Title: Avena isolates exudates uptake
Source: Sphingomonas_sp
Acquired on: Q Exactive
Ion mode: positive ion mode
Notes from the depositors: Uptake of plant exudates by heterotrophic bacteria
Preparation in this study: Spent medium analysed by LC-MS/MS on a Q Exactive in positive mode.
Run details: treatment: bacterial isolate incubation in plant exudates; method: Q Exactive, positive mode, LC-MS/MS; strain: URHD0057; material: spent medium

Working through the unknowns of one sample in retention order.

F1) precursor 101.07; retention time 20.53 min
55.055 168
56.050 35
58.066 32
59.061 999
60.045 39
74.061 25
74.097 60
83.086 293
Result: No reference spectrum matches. No formula scored well. By mass alone: 59.061 C2H7N2+.

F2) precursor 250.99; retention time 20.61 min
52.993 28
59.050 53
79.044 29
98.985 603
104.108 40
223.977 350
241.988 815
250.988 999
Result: Likely inorganic or metal-containing ion. Confidence 0.80.

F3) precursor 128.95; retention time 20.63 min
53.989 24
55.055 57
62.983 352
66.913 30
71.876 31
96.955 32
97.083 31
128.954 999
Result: Likely inorganic or metal-containing ion. Confidence 0.65.

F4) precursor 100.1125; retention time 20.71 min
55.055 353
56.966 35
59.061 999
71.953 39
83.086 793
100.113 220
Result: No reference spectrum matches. No formula scored well. By mass alone: 83.086 C6H11+, 55.055 C4H7+.

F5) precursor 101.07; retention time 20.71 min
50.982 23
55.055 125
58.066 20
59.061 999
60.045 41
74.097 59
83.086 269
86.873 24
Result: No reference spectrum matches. No formula scored well. By mass alone: 59.061 C2H7N2+, 55.055 C4H7+.

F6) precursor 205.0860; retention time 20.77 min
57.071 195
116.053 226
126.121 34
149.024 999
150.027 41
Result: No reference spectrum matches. No formula scored well. By mass alone: 57.071 C4H9+.

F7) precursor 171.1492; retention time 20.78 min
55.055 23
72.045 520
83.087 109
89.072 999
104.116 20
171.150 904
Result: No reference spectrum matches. No formula scored well. By mass alone: 89.072 C3H9N2O+, 83.087 C6H11+, 72.045 C3H6NO+.

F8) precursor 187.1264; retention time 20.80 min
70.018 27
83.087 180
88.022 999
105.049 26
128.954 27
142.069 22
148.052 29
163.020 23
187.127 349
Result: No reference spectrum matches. No formula scored well. By mass alone: 83.087 C6H11+.

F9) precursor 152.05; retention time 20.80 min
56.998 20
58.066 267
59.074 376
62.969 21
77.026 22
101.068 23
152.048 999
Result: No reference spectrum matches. No formula scored well. By mass alone: 58.066 C3H8N+.

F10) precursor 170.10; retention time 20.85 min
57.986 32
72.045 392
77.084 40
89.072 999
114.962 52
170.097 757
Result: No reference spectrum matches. No formula scored well.

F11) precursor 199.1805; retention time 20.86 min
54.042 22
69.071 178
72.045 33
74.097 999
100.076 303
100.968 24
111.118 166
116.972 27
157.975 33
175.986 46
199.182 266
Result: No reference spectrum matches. No formula scored well. By mass alone: 111.118 C8H15+, 100.076 C5H10NO+, 74.097 C4H12N+, 69.071 C5H9+.

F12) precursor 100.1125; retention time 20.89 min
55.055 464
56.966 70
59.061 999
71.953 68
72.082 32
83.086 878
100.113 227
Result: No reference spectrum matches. No formula scored well. By mass alone: 83.086 C6H11+, 55.055 C4H7+.

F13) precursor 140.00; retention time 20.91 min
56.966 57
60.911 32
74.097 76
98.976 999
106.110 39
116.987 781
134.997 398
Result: Likely inorganic or metal-containing ion. Confidence 0.80.

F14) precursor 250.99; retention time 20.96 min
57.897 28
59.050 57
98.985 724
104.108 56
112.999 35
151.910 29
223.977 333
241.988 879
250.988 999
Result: Likely inorganic or metal-containing ion. Confidence 0.80.

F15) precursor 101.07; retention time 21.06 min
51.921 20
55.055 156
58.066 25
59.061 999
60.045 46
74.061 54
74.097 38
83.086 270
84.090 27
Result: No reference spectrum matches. No formula scored well. By mass alone: 74.061 C3H8NO+, 59.061 C2H7N2+, 55.055 C4H7+.
